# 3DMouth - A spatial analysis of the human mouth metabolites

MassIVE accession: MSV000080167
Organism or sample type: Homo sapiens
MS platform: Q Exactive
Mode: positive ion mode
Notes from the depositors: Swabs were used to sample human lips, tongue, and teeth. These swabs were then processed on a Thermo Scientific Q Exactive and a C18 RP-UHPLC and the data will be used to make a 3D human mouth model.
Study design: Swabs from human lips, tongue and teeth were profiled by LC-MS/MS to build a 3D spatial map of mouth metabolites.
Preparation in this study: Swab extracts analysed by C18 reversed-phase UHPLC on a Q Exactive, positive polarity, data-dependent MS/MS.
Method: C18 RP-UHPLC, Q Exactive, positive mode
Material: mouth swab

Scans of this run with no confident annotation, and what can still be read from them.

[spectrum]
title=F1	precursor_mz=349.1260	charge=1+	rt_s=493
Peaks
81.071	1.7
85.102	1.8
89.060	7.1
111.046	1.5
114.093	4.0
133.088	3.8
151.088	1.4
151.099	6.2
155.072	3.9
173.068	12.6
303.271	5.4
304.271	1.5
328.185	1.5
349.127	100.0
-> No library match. No formula scored well. By mass alone: 89.060 C4H9O2+, 85.102 C6H13+, 81.071 C6H9+.

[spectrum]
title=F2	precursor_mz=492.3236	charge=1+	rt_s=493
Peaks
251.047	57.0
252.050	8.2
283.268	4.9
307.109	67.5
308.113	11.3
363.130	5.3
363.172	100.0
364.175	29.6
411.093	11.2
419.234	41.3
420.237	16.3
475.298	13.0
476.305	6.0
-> [M+NH4]+ of C28H43O4P; best candidate, uncertain: bis(2,4-ditert-butylphenyl) hydrogen phosphate, CC(C)(C)c1ccc(OP(=O)(O)Oc2ccc(C(C)(C)C)cc2C(C)(C)C)c(C(C)(C)C)c1. Class: Organic phosphoric acids and derivatives. (p = 0.63).
Annotated peaks: 251.047 = C12H12O4P+; 307.109 = C16H20O4P+; 363.172 = C20H28O4P+; 419.234 = C24H36O4P+ loss of C4H11N; 475.298 = C28H44O4P+ loss of NH3
Possible structures for C28H43O4P [M+NH4]+ (probability): bis(2,4-ditert-butylphenyl) hydrogen phosphate, CC(C)(C)c1ccc(OP(=O)(O)Oc2ccc(C(C)(C)C)cc2C(C)(C)C)c(C(C)(C)C)c1: 63%; bis(2,6-ditert-butylphenyl) hydrogen phosphate, CC(C)(C)c1cccc(C(C)(C)C)c1OP(=O)(O)Oc1c(C(C)(C)C)cccc1C(C)(C)C: 4%; bis(3,5-ditert-butylphenyl) hydrogen phosphate, CC(C)(C)c1cc(OP(=O)(O)Oc2cc(C(C)(C)C)cc(C(C)(C)C)c2)cc(C(C)(C)C)c1: 3%; other: 30%

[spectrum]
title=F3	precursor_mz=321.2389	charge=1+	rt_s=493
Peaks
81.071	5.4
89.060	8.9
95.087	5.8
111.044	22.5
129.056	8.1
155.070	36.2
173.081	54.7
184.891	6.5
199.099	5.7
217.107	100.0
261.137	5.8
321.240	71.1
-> Ion formula probably C18H34NaO3+. This scan alone may not settle the call.

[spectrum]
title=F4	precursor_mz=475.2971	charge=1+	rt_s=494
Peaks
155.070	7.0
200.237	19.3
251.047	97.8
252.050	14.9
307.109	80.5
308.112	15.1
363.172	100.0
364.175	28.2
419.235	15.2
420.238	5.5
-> [M+H]+ of C28H43O4P; best candidate, uncertain: bis(2,4-ditert-butylphenyl) hydrogen phosphate, CC(C)(C)c1ccc(OP(=O)(O)Oc2ccc(C(C)(C)C)cc2C(C)(C)C)c(C(C)(C)C)c1. Class: Organic phosphoric acids and derivatives. (p = 0.57).
Annotated peaks: 251.047 = C12H12O4P+; 307.109 = C16H20O4P+; 363.172 = C20H28O4P+; 419.235 = C24H36O4P+ loss of C4H8
Possible structures for C28H43O4P [M+H]+ (probability): bis(2,4-ditert-butylphenyl) hydrogen phosphate, CC(C)(C)c1ccc(OP(=O)(O)Oc2ccc(C(C)(C)C)cc2C(C)(C)C)c(C(C)(C)C)c1: 57%; other: 43%

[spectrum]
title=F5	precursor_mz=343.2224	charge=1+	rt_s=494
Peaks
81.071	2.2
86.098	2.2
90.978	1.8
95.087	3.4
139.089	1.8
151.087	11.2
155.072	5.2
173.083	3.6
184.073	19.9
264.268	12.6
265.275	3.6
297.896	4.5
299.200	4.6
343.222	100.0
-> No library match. No formula scored well. By mass alone: 95.087 C7H11+, 86.098 C5H12N+, 81.071 C6H9+.

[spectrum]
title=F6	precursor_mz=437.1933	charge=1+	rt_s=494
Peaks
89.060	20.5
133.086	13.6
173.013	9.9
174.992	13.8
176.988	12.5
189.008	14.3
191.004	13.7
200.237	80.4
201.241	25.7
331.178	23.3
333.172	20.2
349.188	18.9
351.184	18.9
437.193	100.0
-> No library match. No formula scored well. By mass alone: 89.060 C4H9O2+.

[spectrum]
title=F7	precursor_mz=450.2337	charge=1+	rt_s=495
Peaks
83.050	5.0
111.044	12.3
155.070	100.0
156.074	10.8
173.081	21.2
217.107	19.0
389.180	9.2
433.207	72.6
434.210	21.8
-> [M+NH4]+ of C20H32O10, probably 1,4,7,14,17,20-hexaoxacyclohexacosane-8,13,21,26-tetrone, O=C1CCCCC(=O)OCCOCCOC(=O)CCCCC(=O)OCCOCCO1. Class: Carboxylic acids and derivatives. (p = 0.74).
Annotated peaks: 83.050 = C5H7O+; 111.044 = C6H7O2+; 155.070 = C8H11O3+; 173.081 = C8H13O4+; 217.107 = C10H17O5+; 389.180 = C18H29O9+ loss of C2H7NO; 433.207 = C20H33O10+ loss of NH3
Possible structures for C20H32O10 [M+NH4]+ (probability): 1,4,7,14,17,20-hexaoxacyclohexacosane-8,13,21,26-tetrone, O=C1CCCCC(=O)OCCOCCOC(=O)CCCCC(=O)OCCOCCO1: 74%; other: 26%

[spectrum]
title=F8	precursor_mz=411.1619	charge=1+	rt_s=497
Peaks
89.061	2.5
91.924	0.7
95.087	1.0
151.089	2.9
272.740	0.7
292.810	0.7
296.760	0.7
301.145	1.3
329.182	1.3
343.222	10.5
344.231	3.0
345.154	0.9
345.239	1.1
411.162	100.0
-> Ion formula C18H28NaO9+; adduct and structure open. Another ion of the same compound would help confirm this.

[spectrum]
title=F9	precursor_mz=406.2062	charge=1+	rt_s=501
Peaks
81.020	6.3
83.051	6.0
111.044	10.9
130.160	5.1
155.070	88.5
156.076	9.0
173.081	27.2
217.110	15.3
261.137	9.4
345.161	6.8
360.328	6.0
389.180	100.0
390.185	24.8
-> Tentatively 1,4,7,14,17-pentaoxacyclotricosane-8,13,18,23-tetrone, O=C1CCCCC(=O)OCCOC(=O)CCCCC(=O)OCCOCCO1 or a related isomer (C18H28O9, [M+NH4]+). (p = 0.51).
Annotated peaks: 81.020 = CH5O4+; 83.051 = C5H7O+; 111.044 = C6H7O2+; 155.070 = C8H11O3+; 173.081 = C8H13O4+; 389.180 = C18H29O9+ loss of NH3
Possible structures for C18H28O9 [M+NH4]+ (probability): 1,4,7,14,17-pentaoxacyclotricosane-8,13,18,23-tetrone, O=C1CCCCC(=O)OCCOC(=O)CCCCC(=O)OCCOCCO1: 36%; other: 64%

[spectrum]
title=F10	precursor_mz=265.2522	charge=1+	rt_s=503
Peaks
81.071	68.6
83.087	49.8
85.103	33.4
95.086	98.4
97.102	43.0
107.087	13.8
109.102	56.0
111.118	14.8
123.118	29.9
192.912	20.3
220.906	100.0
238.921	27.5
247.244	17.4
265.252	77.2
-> Ion formula probably C18H33O+. This scan alone may not settle the call. (p = 0.79).
Annotated peaks: 81.071 = C6H9+; 83.087 = C6H11+; 85.103 = C6H13+; 95.086 = C7H11+; 97.102 = C7H13+; 107.087 = C8H11+; 109.102 = C8H13+; 111.118 = C8H15+; 123.118 = C9H15+; 247.244 = C18H31+ loss of H2O; 265.252 = C18H33O+ precursor

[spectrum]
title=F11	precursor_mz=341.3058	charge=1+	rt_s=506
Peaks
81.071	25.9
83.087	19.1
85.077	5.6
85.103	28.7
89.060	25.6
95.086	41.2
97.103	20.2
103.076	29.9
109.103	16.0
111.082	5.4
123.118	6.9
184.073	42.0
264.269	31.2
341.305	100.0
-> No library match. No formula scored well. By mass alone: 123.118 C9H15+, 109.103 C8H13+, 97.103 C7H13+, 89.060 C4H9O2+, 85.103 C6H13+, 85.077 C4H9N2+, 83.087 C6H11+, 81.071 C6H9+.

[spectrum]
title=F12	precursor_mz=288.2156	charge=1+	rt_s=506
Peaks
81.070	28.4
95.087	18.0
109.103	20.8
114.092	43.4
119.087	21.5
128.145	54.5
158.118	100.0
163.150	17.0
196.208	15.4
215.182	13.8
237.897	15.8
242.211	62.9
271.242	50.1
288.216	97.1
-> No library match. Candidate ion formulas, none certain: C15H30NO4+, score 0.66. If right, neutral C15H29NO4, [M+H]+. If C15H30NO4+: peaks explained: 242.211 C14H28NO2+, 196.208 C13H26N+, 163.150 C12H19+, 158.118 C8H16NO2+, 128.145 C8H18N+, 119.087 C9H11+, 114.092 C6H12NO+, 109.103 C8H13+, 95.087 C7H11+, 81.070 C6H9+. Losses from the precursor: CH2O2 to 242.211.

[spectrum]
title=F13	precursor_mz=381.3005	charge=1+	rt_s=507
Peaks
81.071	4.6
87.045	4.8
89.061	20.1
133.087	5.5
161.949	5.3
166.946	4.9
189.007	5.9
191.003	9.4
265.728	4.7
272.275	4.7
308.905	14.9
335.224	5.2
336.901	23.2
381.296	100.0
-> Ion formula probably C21H42NaO4+. This scan alone may not settle the call.

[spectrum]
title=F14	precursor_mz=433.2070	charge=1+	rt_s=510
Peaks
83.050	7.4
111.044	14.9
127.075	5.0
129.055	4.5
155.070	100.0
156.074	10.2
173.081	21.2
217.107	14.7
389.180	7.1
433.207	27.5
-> [M+H]+ of C20H32O10; best candidate, uncertain: 1,4,7,14,17,20-hexaoxacyclohexacosane-8,13,21,26-tetrone, O=C1CCCCC(=O)OCCOCCOC(=O)CCCCC(=O)OCCOCCO1. Class: Carboxylic acids and derivatives. (p = 0.67).
Annotated peaks: 83.050 = C5H7O+; 111.044 = C6H7O2+; 127.075 = C7H11O2+; 129.055 = C6H9O3+; 155.070 = C8H11O3+; 173.081 = C8H13O4+; 217.107 = C10H17O5+; 389.180 = C18H29O9+ loss of C2H4O; 433.207 = C20H33O10+ precursor
Possible structures for C20H32O10 [M+H]+ (probability): 1,4,7,14,17,20-hexaoxacyclohexacosane-8,13,21,26-tetrone, O=C1CCCCC(=O)OCCOCCOC(=O)CCCCC(=O)OCCOCCO1: 67%; other: 33%

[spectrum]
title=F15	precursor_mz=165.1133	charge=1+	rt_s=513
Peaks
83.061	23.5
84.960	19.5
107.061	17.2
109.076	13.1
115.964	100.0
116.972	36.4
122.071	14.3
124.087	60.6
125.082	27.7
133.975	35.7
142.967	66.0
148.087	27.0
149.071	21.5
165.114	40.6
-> Ion formula probably C8H13N4+. Some main peaks are unassigned, so the spectrum may be mixed.

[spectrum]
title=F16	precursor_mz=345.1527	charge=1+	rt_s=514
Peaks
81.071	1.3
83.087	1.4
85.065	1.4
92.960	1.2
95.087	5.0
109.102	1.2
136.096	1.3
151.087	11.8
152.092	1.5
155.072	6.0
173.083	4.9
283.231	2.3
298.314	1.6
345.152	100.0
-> Ion formula C14H26NaO8+; adduct and structure open. Class: Fatty Acyls. Another ion of the same compound would help confirm this. (p = 0.96).
Annotated peaks: 81.071 = C6H9+; 83.087 = C6H11+; 85.065 = C5H9O+; 95.087 = C7H11+; 109.102 = C8H13+; 155.072 = C8H11O3+; 173.083 = C8H13O4+; 345.152 = C14H26NaO8+ precursor

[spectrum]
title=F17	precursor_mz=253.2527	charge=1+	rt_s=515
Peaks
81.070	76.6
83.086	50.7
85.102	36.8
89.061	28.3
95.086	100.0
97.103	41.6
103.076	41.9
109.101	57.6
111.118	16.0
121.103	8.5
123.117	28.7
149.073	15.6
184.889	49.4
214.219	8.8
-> Ion formula C17H33O+; adduct and structure open. This scan alone may not settle the call. (p = 0.95).
Annotated peaks: 81.070 = C6H9+; 83.086 = C6H11+; 85.102 = C6H13+; 95.086 = C7H11+; 97.103 = C7H13+; 109.101 = C8H13+; 111.118 = C8H15+; 121.103 = C9H13+; 123.117 = C9H15+
Possible structures for C17H34O2 [M+H-H2O]+ (probability): 5-hydroxyheptadecan-2-one, CCCCCCCCCCCCC(O)CCC(C)=O: 17%; 2-hydroxyheptadecan-4-one, CCCCCCCCCCCCCC(=O)CC(C)O: 5%; other: 78%

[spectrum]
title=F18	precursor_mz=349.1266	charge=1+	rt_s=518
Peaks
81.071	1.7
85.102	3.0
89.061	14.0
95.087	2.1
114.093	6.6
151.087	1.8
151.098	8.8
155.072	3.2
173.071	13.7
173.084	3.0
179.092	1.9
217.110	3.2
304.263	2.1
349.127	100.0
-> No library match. No formula scored well. By mass alone: 95.087 C7H11+, 89.061 C4H9O2+, 85.102 C6H13+, 81.071 C6H9+.

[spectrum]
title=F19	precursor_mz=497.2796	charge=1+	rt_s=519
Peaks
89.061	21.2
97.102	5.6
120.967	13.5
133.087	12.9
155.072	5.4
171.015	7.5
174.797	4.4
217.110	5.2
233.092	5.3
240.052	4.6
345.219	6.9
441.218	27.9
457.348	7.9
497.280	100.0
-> Ion formula C28H43NaO4P+; adduct and structure open. Another ion of the same compound would help confirm this.

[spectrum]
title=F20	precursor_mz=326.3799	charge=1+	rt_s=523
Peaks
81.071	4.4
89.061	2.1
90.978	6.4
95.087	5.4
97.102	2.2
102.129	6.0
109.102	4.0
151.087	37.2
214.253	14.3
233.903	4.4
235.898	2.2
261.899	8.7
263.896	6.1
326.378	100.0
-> Ion formula probably C22H48N+. The call may need more than this one scan.

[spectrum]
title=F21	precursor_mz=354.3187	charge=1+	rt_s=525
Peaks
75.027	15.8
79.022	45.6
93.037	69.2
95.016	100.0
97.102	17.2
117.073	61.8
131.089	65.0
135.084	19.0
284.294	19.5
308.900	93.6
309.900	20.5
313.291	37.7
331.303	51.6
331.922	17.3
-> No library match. No formula scored well. By mass alone: 97.102 C7H13+.

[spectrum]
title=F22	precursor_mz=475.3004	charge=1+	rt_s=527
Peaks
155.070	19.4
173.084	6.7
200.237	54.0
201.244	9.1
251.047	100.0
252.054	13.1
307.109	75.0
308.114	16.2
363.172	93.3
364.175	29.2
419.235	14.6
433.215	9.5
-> Ion formula probably C28H44O4P+. (p = 0.58).
Annotated peaks: 251.047 = C12H12O4P+; 307.109 = C16H20O4P+; 363.172 = C20H28O4P+; 419.235 = C24H36O4P+ loss of C4H8
Possible structures for C28H43O4P [M+H]+ (probability): bis(2,4-ditert-butylphenyl) hydrogen phosphate, CC(C)(C)c1ccc(OP(=O)(O)Oc2ccc(C(C)(C)C)cc2C(C)(C)C)c(C(C)(C)C)c1: 41%; other: 59%

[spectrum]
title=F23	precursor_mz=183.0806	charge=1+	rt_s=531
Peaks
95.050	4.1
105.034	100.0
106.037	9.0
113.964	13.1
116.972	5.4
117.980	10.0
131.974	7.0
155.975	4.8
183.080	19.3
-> [M+H]+ of C13H10O, probably Benzophenone, O=C(c1ccccc1)c1ccccc1. Class: Benzene and substituted derivatives. (p = 0.78).
Annotated peaks: 95.050 = C6H7O+ loss of C7H4; 105.034 = C7H5O+ benzoyl; 183.080 = C13H11O+ precursor
Possible structures for C13H10O [M+H]+ (probability): Benzophenone, O=C(c1ccccc1)c1ccccc1: 78%; other: 22%

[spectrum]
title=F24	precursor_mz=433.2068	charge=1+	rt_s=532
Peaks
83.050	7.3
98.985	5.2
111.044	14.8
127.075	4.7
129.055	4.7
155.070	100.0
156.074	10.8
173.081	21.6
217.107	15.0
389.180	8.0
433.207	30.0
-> [M+H]+ of C20H32O10; best candidate, uncertain: 1,4,7,14,17,20-hexaoxacyclohexacosane-8,13,21,26-tetrone, O=C1CCCCC(=O)OCCOCCOC(=O)CCCCC(=O)OCCOCCO1. Class: Carboxylic acids and derivatives. (p = 0.67).
Annotated peaks: 83.050 = C5H7O+; 111.044 = C6H7O2+; 127.075 = C7H11O2+; 129.055 = C6H9O3+; 155.070 = C8H11O3+; 173.081 = C8H13O4+; 217.107 = C10H17O5+; 389.180 = C18H29O9+ loss of C2H4O; 433.207 = C20H33O10+ precursor
Possible structures for C20H32O10 [M+H]+ (probability): 1,4,7,14,17,20-hexaoxacyclohexacosane-8,13,21,26-tetrone, O=C1CCCCC(=O)OCCOCCOC(=O)CCCCC(=O)OCCOCCO1: 67%; other: 33%

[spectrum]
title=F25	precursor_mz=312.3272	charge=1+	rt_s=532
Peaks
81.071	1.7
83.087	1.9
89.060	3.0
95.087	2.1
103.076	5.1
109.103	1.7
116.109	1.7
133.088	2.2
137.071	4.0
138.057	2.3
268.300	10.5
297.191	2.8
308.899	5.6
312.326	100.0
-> Ion C20H42NO+, likely [M+H]+ of C20H41NO; structure open.

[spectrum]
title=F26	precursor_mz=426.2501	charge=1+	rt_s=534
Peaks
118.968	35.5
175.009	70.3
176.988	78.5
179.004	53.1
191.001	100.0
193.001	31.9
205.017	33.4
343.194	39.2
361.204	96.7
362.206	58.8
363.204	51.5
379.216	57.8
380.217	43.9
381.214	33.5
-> Probably not a sample metabolite as such: calcium adduct ion, CaC17H39N4O4Na+. (p = 0.57)

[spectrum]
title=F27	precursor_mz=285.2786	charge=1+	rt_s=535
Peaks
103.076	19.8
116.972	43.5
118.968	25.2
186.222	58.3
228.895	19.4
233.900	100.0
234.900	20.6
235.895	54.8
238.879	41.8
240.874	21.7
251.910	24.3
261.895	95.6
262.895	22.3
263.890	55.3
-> Ion formula probably C18H37O2+. This scan alone may not settle the call. Some main peaks are unassigned, so the spectrum may be mixed.

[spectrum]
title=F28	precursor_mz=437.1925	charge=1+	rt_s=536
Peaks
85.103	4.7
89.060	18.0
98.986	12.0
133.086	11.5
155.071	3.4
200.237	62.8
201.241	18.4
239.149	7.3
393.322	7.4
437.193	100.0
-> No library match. No formula scored well. By mass alone: 89.060 C4H9O2+, 85.103 C6H13+.

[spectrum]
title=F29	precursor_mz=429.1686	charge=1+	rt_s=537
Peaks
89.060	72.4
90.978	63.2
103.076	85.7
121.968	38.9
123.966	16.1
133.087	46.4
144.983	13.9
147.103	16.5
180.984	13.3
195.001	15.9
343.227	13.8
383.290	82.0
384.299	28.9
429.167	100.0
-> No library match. No formula scored well. By mass alone: 89.060 C4H9O2+.
